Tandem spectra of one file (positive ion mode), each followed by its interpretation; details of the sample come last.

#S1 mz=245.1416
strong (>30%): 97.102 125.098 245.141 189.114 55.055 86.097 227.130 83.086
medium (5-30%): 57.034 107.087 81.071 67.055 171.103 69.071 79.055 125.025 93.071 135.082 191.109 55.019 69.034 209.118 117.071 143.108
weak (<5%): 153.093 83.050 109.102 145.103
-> Mass differences fit H2O to 227.130. Ranked ion formulas (unconfirmed): C13H17N4O+ (score 0.74, explains 97%). Top candidate: [M+H]+ of C13H16N4O. Assuming C13H17N4O+: main product ions: 227.130 C13H15N4+, 189.114 C10H13N4+, 145.103 C11H13+, 135.082 C9H11O+, 125.098 C8H13O+, 117.071 C9H9+, 109.102 C8H13+, 107.087 C8H11+, 97.102 C7H13+, 93.071 C7H9+, 86.097 C5H12N+, 83.086 C6H11+, 83.050 C5H7O+, 81.071 C6H9+, 79.055 C6H7+, 69.071 C5H9+, 69.034 C4H5O+, 67.055 C5H7+, 57.034 C3H5O+, 55.055 C4H7+, 55.019 C3H3O+. tR 4.4 min.

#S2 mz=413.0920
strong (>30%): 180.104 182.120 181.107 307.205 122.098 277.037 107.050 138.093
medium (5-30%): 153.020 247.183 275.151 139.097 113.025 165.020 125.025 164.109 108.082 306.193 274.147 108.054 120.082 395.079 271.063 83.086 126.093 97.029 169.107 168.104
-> Composition C21H17O9+; not identified further. A better scan would help confirm this. Some main peaks are unassigned, so the spectrum may be mixed. tR 4.4 min.

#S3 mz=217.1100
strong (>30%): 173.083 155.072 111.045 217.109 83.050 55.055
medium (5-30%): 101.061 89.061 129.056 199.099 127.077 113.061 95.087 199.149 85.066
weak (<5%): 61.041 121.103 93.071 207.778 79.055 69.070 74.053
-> Mass differences fit H2O to 199.099. By mass alone: 127.077 C7H11O2+, 113.061 C6H9O2+, 111.045 C6H7O2+, 101.061 C5H9O2+, 95.087 C7H11+, 89.061 C4H9O2+, 55.055 C4H7+. Commonly read as 89.061 (polyethylene glycol unit), though other structures fit. tR 4.5 min.

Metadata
Sample origin: Mus musculus
MS platform: Q Exactive
Study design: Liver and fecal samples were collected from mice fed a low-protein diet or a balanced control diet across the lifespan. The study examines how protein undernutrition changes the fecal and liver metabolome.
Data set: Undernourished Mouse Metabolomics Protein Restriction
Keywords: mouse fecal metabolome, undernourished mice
